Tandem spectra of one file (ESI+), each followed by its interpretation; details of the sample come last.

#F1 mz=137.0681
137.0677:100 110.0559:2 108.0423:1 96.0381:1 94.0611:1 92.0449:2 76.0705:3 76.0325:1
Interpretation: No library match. Formula: undetermined. Precursor loses HCN to 110.0559, HNCO to 94.0611. Observed at 13 s.

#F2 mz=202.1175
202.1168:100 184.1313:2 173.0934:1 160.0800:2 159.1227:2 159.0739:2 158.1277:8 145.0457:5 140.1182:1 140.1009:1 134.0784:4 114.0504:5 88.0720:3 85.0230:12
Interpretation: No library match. Formula: undetermined. Precursor loses CO2 to 158.1277. Small ions: 158.1277 C7H16N3O+. Observed at 21 s.

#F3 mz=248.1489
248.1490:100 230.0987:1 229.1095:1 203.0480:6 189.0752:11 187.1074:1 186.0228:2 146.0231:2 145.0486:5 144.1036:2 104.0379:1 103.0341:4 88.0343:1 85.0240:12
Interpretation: Tentative composition C11H22NO5+. Observed at 21 s.

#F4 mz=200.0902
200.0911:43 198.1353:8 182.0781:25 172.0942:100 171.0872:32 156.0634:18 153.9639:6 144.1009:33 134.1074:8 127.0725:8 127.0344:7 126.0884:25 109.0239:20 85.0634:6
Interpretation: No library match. Formula: undetermined. Precursor loses H2O to 182.0781, CO to 172.0942, C2H2O3 to 126.0884. Observed at 32 s.

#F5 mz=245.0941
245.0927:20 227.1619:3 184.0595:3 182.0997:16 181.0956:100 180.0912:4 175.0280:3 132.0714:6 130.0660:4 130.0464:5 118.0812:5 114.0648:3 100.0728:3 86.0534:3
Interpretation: C10H17N2O3S+; most likely C10H16N2O3S as [M+H]+. No structure assigned. Observed at 45 s.
Annotated peaks: 245.0927 C10H17N2O3S+ (precursor) | 181.0956 C9H13N2O2+

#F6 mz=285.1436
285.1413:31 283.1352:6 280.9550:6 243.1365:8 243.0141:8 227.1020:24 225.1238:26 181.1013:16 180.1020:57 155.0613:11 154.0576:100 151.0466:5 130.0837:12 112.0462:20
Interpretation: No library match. Ranked ion formulas (unconfirmed): C13H21N2O5+, score 0.74. Top candidate: [M+H]+ of C13H20N2O5. Under C13H21N2O5+: main product ions: 227.1020 C10H15N2O4+, 225.1238 C11H17N2O3+, 180.1020 C10H14NO2+. Observed at 51 s.

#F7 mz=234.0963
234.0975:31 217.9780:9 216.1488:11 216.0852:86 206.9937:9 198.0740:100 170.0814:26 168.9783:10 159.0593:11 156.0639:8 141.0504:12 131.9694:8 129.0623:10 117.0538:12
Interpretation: Ion formula C9H16NO6+; adduct and structure open. This scan alone may not settle the call. Observed at 53 s.

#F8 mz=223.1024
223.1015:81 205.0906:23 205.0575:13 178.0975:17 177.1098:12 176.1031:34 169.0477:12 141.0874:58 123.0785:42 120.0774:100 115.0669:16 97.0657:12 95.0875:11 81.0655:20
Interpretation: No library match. Formula: undetermined. Precursor loses H2O to 205.0906. Observed at 61 s.

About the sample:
Source: Homo sapiens
MS platform: maXis
Run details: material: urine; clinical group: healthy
Dataset: DrugMetabolism
Repository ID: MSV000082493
